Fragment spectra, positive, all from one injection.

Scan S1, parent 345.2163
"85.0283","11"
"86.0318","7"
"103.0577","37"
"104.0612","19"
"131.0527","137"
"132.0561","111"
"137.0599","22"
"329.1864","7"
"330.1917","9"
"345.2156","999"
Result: Small ions: 137.0599 C8H9O2+, 132.0561 C7H6N3+, 85.0283 C4H5O2+. Formula: undetermined. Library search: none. Retention time: 2.0 min. Collision energy 30.

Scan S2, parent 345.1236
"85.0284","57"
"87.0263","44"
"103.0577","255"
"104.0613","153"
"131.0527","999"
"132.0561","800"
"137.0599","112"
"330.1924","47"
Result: Likely formula C12H22O6S2 ([M+NH4]+, ion C12H26NO6S2+). The selected precursor is its M+1 isotope peak. Retention time: 2.0 min. Collision energy 30.

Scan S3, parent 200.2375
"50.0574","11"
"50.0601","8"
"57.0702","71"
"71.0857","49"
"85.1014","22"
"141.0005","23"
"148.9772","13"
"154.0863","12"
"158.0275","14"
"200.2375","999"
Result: Best ion formula, uncertain: C13H30N+. This spectrum alone may not be enough to confirm it. Retention time: 2.0 min. Collision energy 30.
Fragment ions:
200.2375 = precursor
85.1014 = C6H13+
71.0857 = C5H11+
57.0702 = C4H9+

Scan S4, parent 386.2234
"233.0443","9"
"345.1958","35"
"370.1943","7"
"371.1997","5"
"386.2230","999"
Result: Best ion formula, uncertain: C25H28N3O+. Retention time: 2.0 min. Collision energy 30.
Candidates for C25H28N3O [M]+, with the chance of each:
14% Cc1c2c(c3c(oc4ncccc43)c1-c1ccnc[n+]1C)C(C)(C)CCC2(C)C
86% something else
Fragment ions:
386.2230 = precursor
371.1997 = C24H25N3O+•
345.1958 = C23H25N2O+ (loss of C2H3N)

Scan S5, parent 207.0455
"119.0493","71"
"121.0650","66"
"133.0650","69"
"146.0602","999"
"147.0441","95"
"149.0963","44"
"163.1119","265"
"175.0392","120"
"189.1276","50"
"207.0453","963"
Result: Formula: undetermined. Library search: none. The spectrum may be mixed. Retention time: 2.1 min. Collision energy 30.

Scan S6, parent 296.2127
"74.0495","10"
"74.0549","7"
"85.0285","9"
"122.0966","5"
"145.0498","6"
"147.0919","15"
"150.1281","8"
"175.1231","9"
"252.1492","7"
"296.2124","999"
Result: Best ion formula, uncertain: C19H26N3+. Retention time: 2.1 min. Collision energy 30.
Candidates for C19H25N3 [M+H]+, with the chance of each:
13% CCN(CC)c1ccc(C(=N)c2ccc(N(C)C)cc2)cc1
12% CCNc1ccc(C(=N)c2ccc(N(CC)CC)cc2)cc1 (in silico)
75% something else
Fragment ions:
296.2124 = precursor
252.1492 = C16H18N3+ (loss of C3H8)
175.1231 = C11H15N2+
150.1281 = C10H16N+
147.0919 = C9H11N2+
122.0966 = C8H12N+

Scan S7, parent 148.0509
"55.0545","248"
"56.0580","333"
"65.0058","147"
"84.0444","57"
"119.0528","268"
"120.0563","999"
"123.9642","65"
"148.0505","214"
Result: Neutral losses: CO to 120.0563. Small ions: 84.0444 C4H6NO+, 55.0545 C4H7+. Formula: undetermined. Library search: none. Retention time: 2.5 min. Collision energy 30.

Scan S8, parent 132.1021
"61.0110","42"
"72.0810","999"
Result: Likely formula C6H13NO2 ([M+H]+, ion C6H14NO2+). Likely class: Carboxylic acids and derivatives. Retention time: 2.7 min. Collision energy 30.
Candidates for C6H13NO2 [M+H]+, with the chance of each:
8% Valine methyl ester, COC(=O)C(N)C(C)C
4% 3-Aminocaproic acid, CCCC(N)CC(=O)O
88% something else
Fragment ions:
72.0810 = C4H10N+ (loss of C2H4O2)

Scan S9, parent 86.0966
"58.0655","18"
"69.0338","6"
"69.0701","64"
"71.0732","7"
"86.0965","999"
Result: Likely formula C5H11N ([M+H]+, ion C5H12N+). Retention time: 3.2 min. Collision energy 30.
Candidates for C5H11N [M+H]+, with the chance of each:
20% Piperidine, C1CCNCC1
10% 3-methylbutan-1-imine, CC(C)CC=N
4% 2-methylbutan-1-imine, CCC(C)C=N
66% something else
Fragment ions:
86.0965 = precursor
69.0701 = C5H9+ (loss of NH3)
58.0655 = C3H8N+ (loss of C2H4)

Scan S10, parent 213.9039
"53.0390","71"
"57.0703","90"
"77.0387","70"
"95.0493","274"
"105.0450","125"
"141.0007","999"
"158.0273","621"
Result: Formula: undetermined. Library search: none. Retention time: 4.7 min. Collision energy 30.

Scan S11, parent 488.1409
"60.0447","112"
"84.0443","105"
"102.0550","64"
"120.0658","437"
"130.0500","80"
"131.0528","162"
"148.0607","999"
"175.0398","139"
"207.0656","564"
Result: Small ions: 148.0607 C5H10NO4+, 130.0500 C5H8NO3+, 120.0658 C4H10NO3+, 102.0550 C4H8NO2+, 84.0443 C4H6NO+, 60.0447 C2H6NO+. Tentative formulas, best first: C24H27ClN3O4S+ (100% of fragment height). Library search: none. Retention time: 5.6 min. Collision energy 30.

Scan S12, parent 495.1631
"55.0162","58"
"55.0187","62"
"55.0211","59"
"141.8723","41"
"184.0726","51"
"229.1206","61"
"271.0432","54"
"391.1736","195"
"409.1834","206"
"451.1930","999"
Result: Best ion formula, uncertain: C22H32KO10+. This ion alone may not settle the call. Retention time: 5.7 min. Collision energy 30.

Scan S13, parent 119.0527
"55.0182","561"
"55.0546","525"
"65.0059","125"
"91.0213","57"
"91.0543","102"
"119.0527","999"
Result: Best ion formula, uncertain: C5H11OS+. Retention time: 5.8 min. Collision energy 30.
Candidates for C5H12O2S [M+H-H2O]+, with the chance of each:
9% 4-methylsulfinylbutan-2-ol, CC(O)CCS(C)=O (in silico)
7% 1-methylsulfinylbutan-2-ol, CCC(O)CS(C)=O
84% something else
Fragment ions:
119.0527 = precursor
91.0213 = C3H7OS+ (loss of C2H4)
65.0059 = CH5OS+ (loss of C4H6)
55.0546 = C4H7+ (loss of CH4OS)
55.0182 = C3H3O+ (loss of C2H8S)

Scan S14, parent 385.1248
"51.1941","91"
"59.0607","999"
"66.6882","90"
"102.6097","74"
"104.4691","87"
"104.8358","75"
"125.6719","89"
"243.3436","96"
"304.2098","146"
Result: Likely formula C17H22N2O6S ([M+H]+, ion C17H23N2O6S+). The selected precursor is its M+2 isotope peak. Retention time: 5.9 min. Collision energy 30.

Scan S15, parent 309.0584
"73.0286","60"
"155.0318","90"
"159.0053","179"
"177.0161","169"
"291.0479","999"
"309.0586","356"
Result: Tentatively 2,3-dihydroxybenzoic acid, O=C(O)c1cccc(OC2OCC(O)C(O)C2O)c1O or a related isomer (C12H14O8, [M+Na]+). Retention time: 6.5 min. Collision energy 30.
Candidates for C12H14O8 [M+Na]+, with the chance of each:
8% 2,3-dihydroxybenzoic acid, O=C(O)c1cccc(OC2OCC(O)C(O)C2O)c1O
5% O=C(O)c1c(O)cccc1OC1OCC(O)C(O)C1O (in silico)
4% O=C(O)c1ccc(OC2OCC(O)C(O)C2O)cc1O (in silico)
83% something else
Fragment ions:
309.0586 = precursor
291.0479 = C12H12NaO7+ (loss of H2O)
177.0161 = C7H6NaO4+
159.0053 = C7H4NaO3+
155.0318 = C5H8NaO4+
73.0286 = C3H5O2+

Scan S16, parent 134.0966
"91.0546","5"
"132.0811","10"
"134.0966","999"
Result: Composition C9H12N+; not identified further. A better scan would help confirm this. Retention time: 6.6 min. Collision energy 30.

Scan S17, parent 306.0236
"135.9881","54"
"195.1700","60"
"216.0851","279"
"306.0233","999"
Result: Composition C9H17KNO4S2+; not identified further. This ion alone may not settle the call. Retention time: 7.0 min. Collision energy 30.

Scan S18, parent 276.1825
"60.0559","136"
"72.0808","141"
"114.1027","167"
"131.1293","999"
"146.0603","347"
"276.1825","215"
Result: Likely formula C14H21N5O ([M+H]+, ion C14H22N5O+). Retention time: 7.1 min. Collision energy 30.
Fragment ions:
276.1825 = precursor
146.0603 = C9H8NO+
131.1293 = C5H15N4+
114.1027 = C5H12N3+
72.0808 = C4H10N+

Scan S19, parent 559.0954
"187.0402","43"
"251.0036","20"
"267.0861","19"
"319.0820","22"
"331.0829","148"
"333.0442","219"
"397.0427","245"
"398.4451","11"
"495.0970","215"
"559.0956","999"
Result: Neutral losses: C6H10O5 to 397.0427. Tentative formulas, best first: C18H24N4NaO13S+ (90% of fragment height). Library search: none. Retention time: 7.5 min. Collision energy 30.

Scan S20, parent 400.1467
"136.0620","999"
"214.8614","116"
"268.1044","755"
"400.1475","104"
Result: Tentatively Nc1ncnc2c1ncn2C1OC(COC2OC(CO)C(O)C2O)C(O)C1O or a related isomer (C15H21N5O8, [M+H]+). Likely class: Purine nucleosides. Retention time: 7.8 min. Collision energy 30.
Candidates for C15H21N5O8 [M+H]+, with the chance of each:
34% Nc1ncnc2c1ncn2C1OC(COC2OC(CO)C(O)C2O)C(O)C1O
18% Nc1ncnc2c1ncn2C1OC(CO)C(OC2OC(CO)C(O)C2O)C1O
11% Nc1ncnc2c1ncn2C1OC(CO)C(O)C1OC1OC(CO)C(O)C1O
4% Nc1ncnc2c1ncn2C1OC(COC2OCC(O)C(O)C2O)C(O)C1O
4% OCC1OC(Nc2ncnc3c2ncn3C2OC(CO)C(O)C2O)C(O)C1O
29% something else
Fragment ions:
400.1475 = precursor
268.1044 = C10H14N5O4+
136.0620 = C5H6N5+

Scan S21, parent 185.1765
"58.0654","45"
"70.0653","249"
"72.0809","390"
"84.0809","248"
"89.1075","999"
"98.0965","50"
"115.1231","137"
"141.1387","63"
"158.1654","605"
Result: Likely formula C9H20N4 ([M+H]+, ion C9H21N4+). Likely class: Organonitrogen compounds. Retention time: 8.0 min. Collision energy 30.
Fragment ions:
158.1654 = C8H20N3+ (loss of HCN)
141.1387 = C8H17N2+ (loss of CH4N2)
115.1231 = C6H15N2+ (loss of C3H6N2)
98.0965 = C6H12N+ (loss of C3H9N3)
89.1075 = C4H13N2+ (loss of C5H8N2)
84.0809 = C5H10N+
72.0809 = C4H10N+
70.0653 = C4H8N+
58.0654 = C3H8N+

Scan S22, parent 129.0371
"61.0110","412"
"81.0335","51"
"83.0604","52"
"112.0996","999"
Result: Composition C6H9OS+; not identified further. The spectrum may be mixed. Retention time: 8.0 min. Collision energy 30.

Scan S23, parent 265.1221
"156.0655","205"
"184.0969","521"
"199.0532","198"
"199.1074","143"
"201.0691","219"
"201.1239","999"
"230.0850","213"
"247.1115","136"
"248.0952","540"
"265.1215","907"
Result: Likely formula C10H20N2O4S ([M+H]+, ion C10H21N2O4S+). Likely class: Carboxylic acids and derivatives. Retention time: 8.1 min. Collision energy 30.
Fragment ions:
265.1215 = precursor
248.0952 = C10H18NO4S+ (loss of NH3)
247.1115 = C10H19N2O3S+ (loss of H2O)
230.0850 = C10H16NO3S+ (loss of H2O + NH3)
201.1239 = C9H17N2O3+ (loss of CH4OS)
201.0691 = C8H13N2O2S+ (loss of C2H8O2)
199.1074 = C9H15N2O3+ (loss of CH6OS)
199.0532 = C8H11N2O2S+ (loss of C2H10O2)
184.0969 = C9H14NO3+ (loss of CH7NOS)
156.0655 = C7H10NO3+

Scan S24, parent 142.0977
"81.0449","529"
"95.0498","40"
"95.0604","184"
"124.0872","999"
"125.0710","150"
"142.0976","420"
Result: Likely Histidinol, NC(CO)Cc1c[nH]cn1 (C6H11N3O, [M+H]+). Likely class: Organonitrogen compounds. Retention time: 8.3 min. Collision energy 30.
Candidates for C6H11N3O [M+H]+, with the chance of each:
86% Histidinol, NC(CO)Cc1c[nH]cn1
14% something else
Fragment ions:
142.0976 = precursor
125.0710 = C6H9N2O+ (loss of NH3)
124.0872 = C6H10N3+ (loss of H2O)
95.0604 = C5H7N2+ (loss of CH5NO)
81.0449 = C4H5N2+ (piece *Cc1c[nH]cn1)

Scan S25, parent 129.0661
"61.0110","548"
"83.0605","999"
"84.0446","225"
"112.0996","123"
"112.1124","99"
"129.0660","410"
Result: Likely formula C5H8N2O2 ([M+H]+, ion C5H9N2O2+). Likely class: Carboxylic acids and derivatives. Retention time: 8.5 min. Collision energy 30.
Candidates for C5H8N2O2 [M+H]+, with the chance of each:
13% 2-Amino-4-cyanobutanoic acid, N#CCCC(N)C(=O)O
10% 5-amino-3,4-dihydro-2H-pyrrole-2-carboxylic acid, NC1=NC(C(=O)O)CC1
7% N=C1CNC(C(=O)O)C1 (in silico)
70% something else
Fragment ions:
129.0660 = precursor
84.0446 = C4H6NO+ (loss of CH3NO)
83.0605 = C4H7N2+ (loss of CH2O2)

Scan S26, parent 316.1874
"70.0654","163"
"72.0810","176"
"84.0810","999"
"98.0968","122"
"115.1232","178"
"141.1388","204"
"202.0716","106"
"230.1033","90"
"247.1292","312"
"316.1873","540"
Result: Best ion formula, uncertain: C14H26N3O5+. Retention time: 8.5 min. Collision energy 30.
Fragment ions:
316.1873 = precursor
247.1292 = C10H19N2O5+ (loss of C4H7N)
230.1033 = C10H16NO5+ (loss of C4H10N2)
202.0716 = C8H12NO5+
141.1388 = C8H17N2+
115.1232 = C6H15N2+
98.0968 = C6H12N+
84.0810 = C5H10N+
72.0810 = C4H10N+
70.0654 = C4H8N+

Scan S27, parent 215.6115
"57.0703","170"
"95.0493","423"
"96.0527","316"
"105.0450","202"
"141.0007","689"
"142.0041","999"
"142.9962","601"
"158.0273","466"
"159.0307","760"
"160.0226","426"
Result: Formula: undetermined. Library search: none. The spectrum may be mixed. Retention time: 8.5 min. Collision energy 30.

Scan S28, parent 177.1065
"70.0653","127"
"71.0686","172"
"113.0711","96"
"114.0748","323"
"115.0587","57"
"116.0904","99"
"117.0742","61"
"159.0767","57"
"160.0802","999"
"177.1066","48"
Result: Composition C6H14N3O3+; not identified further. The selected precursor is its M+1 isotope peak. Retention time: 8.7 min. Collision energy 30.

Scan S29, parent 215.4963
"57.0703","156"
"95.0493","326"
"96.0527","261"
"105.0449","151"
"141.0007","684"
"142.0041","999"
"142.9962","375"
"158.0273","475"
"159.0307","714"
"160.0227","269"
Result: Formula: undetermined. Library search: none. The spectrum may be mixed. Retention time: 8.7 min. Collision energy 30.

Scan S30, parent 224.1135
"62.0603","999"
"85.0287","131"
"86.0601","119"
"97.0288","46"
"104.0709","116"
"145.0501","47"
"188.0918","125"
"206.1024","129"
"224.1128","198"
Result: Tentatively 2-aminoethyl beta-glucoside, NCCOC1OC(CO)C(O)C(O)C1O or a related isomer (C8H17NO6, [M+H]+). Likely class: Organooxygen compounds. Retention time: 8.7 min. Collision energy 30.
Candidates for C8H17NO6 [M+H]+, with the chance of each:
39% 2-aminoethyl beta-glucoside, NCCOC1OC(CO)C(O)C(O)C1O
8% 2-(2-hydroxyethylamino)-6-(hydroxymethyl)oxane-3,4,5-triol, OCCNC1OC(CO)C(O)C(O)C1O
53% something else
Fragment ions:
224.1128 = precursor
206.1024 = C8H16NO5+ (loss of H2O)
188.0918 = C8H14NO4+ (loss of 2 H2O)
145.0501 = C6H9O4+ (loss of C2H9NO2)
104.0709 = C4H10NO2+
97.0288 = C5H5O2+
86.0601 = C4H8NO+
85.0287 = C4H5O2+
62.0603 = C2H8NO+

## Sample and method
Source: Arabidopsis thaliana
Acquired on: Thermo Q Exactive HF hybrid Orbitrap
Method: HILIC amide, positive mode
Material: plant tissue
Dataset: Arabidopsis Nit1 knockout metabolomics
Repository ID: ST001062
